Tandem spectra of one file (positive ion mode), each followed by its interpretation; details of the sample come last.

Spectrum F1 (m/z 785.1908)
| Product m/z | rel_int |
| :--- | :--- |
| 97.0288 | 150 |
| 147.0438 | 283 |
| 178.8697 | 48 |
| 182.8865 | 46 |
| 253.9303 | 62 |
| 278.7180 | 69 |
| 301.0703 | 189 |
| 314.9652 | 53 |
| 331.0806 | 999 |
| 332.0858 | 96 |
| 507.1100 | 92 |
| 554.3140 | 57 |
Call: Fragments: 331.0806 C17H15O7+, 301.0703 C16H13O6+, 147.0438 C9H7O2+, 97.0288 C5H5O2+. C37H37O19+; most likely C37H36O19 as [M+H]+. No structure assigned. Class: Flavonoids. It comes off at 220 s.

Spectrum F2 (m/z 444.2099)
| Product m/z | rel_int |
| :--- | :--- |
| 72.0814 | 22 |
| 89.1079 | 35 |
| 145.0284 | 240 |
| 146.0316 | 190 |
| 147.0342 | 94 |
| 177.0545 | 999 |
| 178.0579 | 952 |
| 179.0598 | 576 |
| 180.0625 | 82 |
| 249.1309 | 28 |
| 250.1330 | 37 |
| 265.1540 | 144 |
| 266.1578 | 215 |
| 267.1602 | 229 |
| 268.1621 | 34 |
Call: C21H31N3NaO6+; most likely C21H31N3O6 as [M+Na]+. No structure assigned. This ion alone may not settle the call. It comes off at 229 s.

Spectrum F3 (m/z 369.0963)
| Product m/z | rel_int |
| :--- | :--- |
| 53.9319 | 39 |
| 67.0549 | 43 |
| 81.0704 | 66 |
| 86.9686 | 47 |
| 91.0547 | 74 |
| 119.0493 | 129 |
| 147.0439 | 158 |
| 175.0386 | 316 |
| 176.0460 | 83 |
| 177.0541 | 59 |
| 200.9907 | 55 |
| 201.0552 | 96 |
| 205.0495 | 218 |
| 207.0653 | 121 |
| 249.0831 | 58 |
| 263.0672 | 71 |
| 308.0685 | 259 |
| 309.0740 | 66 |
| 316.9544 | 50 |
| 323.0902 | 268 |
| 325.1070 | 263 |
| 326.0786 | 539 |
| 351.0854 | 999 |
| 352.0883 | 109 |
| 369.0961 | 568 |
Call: Precursor loses H2O to 351.0854, CO2 to 325.1070, CH2O2 to 323.0902. Main product ions: 325.1070 C19H17O5+, 175.0386 C10H7O3+. Composition C20H17O7+; not identified further. It comes off at 230 s.

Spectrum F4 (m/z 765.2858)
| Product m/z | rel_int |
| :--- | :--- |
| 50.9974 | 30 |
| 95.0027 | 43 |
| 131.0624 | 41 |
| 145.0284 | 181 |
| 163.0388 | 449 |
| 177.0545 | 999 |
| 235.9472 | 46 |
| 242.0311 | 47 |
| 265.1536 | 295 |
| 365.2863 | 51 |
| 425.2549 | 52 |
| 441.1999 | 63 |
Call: Fragments: 425.2549 C23H37O7+, 177.0545 C10H9O3+, 163.0388 C9H7O3+, 145.0284 C9H5O2+. C39H45N2O14+; most likely C39H44N2O14 as [M+H]+. No structure assigned. Class: Cinnamic acids and derivatives. It comes off at 230 s.

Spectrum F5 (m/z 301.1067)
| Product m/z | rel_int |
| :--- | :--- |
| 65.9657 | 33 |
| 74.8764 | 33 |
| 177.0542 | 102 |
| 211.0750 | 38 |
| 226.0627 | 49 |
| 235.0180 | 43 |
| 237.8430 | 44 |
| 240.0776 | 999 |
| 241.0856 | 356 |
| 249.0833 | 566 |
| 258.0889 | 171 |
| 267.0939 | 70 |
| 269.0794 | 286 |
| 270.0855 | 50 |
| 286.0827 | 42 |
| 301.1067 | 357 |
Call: Precursor loses C2H4O2 to 241.0856. Composition C17H17O5+; not identified further. A better scan would help confirm this. It comes off at 232 s.

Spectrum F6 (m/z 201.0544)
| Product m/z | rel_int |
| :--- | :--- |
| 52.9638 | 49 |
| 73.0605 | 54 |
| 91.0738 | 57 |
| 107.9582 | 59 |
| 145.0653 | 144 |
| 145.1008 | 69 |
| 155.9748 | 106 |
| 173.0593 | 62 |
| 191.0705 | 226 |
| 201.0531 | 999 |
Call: Precursor loses CO to 173.0593. No formula scored well. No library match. It comes off at 235 s.

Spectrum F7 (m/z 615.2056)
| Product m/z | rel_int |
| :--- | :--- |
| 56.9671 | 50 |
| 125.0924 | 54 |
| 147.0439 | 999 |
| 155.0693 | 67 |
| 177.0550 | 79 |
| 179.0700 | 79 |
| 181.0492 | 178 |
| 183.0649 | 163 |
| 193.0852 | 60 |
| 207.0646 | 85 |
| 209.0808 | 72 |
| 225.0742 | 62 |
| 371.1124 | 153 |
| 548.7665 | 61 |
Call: Fragments: 183.0649 C9H11O4+, 181.0492 C9H9O4+, 147.0439 C9H7O2+. Ion formula probably C31H35O13+. It comes off at 239 s.

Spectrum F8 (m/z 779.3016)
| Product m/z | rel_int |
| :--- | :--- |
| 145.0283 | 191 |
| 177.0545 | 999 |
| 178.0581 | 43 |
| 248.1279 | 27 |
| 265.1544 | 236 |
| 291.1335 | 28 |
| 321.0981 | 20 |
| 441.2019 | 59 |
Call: Main product ions: 441.2019 C24H29N2O6+, 265.1544 C14H21N2O3+, 177.0545 C10H9O3+, 145.0283 C9H5O2+. C40H47N2O14+; most likely C40H46N2O14 as [M+H]+. No structure assigned. Class: Cinnamic acids and derivatives. It comes off at 240 s.

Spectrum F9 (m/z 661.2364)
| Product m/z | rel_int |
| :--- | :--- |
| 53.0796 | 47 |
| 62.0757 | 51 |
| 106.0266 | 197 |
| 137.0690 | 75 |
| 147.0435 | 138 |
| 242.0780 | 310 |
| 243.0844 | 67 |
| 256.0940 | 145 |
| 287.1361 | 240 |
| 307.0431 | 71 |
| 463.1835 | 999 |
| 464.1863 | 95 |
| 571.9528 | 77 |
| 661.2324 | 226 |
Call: Candidate ion formulas, none certain: C33H38N2NaO11+ 0.36. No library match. It comes off at 241 s.

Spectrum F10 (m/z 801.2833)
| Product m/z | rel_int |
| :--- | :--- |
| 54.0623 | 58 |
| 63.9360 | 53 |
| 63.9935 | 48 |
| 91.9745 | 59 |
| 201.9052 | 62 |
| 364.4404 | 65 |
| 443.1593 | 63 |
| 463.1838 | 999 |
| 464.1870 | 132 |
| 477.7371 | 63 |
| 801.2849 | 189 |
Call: C40H46N2NaO14+; most likely C40H46N2O14 as [M+Na]+. No structure assigned. Class: Cinnamic acids and derivatives. This ion alone may not settle the call. It comes off at 242 s.

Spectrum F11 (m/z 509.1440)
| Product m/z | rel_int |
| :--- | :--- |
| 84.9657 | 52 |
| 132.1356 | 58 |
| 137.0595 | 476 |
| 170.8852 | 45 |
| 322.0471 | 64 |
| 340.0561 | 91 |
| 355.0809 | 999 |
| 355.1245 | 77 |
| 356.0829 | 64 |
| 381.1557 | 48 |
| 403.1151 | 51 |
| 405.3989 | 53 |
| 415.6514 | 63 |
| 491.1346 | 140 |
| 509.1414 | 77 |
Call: Precursor loses H2O to 491.1346. Fragments: 491.1346 C27H23O9+, 355.0809 C19H15O7+, 137.0595 C8H9O2+. C27H25O10+; most likely C27H24O10 as [M+H]+. No structure assigned. It comes off at 243 s.
Candidates for C27H24O10 [M+H]+, with the chance of each: COc1cc(C2c3c(cc(OC)c(O)c3OC)-c3oc4cc(O)cc(O)c4c(=O)c3C2CO)ccc1O (0.14); something else (0.86)

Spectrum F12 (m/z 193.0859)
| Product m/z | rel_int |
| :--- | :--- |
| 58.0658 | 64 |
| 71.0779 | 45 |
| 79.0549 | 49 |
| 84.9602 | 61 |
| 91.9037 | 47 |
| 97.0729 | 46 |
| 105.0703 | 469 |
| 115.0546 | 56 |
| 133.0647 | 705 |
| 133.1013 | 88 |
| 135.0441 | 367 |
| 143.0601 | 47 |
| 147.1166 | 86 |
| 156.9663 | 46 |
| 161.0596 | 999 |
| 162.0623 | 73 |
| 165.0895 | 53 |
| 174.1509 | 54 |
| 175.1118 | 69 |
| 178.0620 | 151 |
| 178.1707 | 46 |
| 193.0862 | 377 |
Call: Precursor loses CH4O to 161.0596, C2H4O2 to 133.0647. Fragment formulas: 161.0596 C10H9O2+, 135.0441 C8H7O2+, 133.0647 C9H9O+, 105.0703 C8H9+. Likely Sinapyl alcohol, COc1cc(C=CCO)cc(OC)c1O or a close isomer (C11H14O4, [M+H-H2O]+). Class: Phenols. It comes off at 249 s.
Candidates for C11H14O4 [M+H-H2O]+, with the chance of each: Sinapyl alcohol, COc1cc(C=CCO)cc(OC)c1O (0.18); something else (0.82)

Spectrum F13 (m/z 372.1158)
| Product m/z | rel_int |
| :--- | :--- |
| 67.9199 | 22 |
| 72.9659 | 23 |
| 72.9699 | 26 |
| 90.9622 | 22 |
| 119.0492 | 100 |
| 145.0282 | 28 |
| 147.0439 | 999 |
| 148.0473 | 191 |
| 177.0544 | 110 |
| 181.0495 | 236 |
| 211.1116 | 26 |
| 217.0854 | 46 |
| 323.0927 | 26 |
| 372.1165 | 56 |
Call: Ion formula probably C20H19O7+. What was isolated is the M+1 isotope of that ion. It comes off at 253 s.

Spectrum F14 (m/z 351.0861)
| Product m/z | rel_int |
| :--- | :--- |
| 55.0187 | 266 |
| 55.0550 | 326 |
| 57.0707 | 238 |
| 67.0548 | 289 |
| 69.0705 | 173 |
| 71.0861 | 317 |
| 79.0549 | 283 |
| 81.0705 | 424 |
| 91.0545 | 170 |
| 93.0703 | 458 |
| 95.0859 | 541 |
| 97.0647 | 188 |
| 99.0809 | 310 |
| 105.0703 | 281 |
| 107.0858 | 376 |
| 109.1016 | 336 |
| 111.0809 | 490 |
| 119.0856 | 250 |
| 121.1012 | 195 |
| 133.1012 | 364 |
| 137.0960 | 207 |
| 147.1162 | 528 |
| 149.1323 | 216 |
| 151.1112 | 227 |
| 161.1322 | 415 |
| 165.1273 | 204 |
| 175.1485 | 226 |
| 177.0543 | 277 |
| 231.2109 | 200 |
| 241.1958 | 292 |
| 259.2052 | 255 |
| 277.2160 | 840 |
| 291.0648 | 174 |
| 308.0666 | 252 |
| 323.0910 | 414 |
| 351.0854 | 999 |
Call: Precursor loses CO to 323.0910, C2H4O2 to 291.0648. Ion formula probably C20H15O6+. A better scan would help confirm this. It comes off at 254 s.

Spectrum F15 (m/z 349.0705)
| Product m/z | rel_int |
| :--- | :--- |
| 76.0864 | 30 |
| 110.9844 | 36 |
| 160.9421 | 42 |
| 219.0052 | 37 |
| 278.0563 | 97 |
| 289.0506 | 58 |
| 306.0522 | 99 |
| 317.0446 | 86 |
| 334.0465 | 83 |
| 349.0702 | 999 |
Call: Precursor loses CH4O to 317.0446, C2H4O2 to 289.0506. Ion formula probably C20H13O6+. It comes off at 259 s.

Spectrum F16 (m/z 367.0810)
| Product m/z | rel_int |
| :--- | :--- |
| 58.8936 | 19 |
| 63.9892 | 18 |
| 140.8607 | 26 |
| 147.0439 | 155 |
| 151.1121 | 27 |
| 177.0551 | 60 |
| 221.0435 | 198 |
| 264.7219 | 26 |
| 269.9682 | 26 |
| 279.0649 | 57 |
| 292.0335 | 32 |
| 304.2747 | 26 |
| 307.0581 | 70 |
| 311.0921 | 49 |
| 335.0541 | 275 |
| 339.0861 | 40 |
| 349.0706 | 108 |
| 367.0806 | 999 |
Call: Precursor loses H2O to 349.0706, CO to 339.0861. Fragments: 349.0706 C20H13O6+, 339.0861 C19H15O6+, 311.0921 C18H15O5+, 279.0649 C17H11O4+, 177.0551 C10H9O3+, 147.0439 C9H7O2+. Composition C20H15O7+; not identified further. It comes off at 261 s.

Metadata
Acquired on: Q Exactive
This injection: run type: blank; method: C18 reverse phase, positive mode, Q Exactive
Project: ONR Primary - Stool and Plasma
Tags: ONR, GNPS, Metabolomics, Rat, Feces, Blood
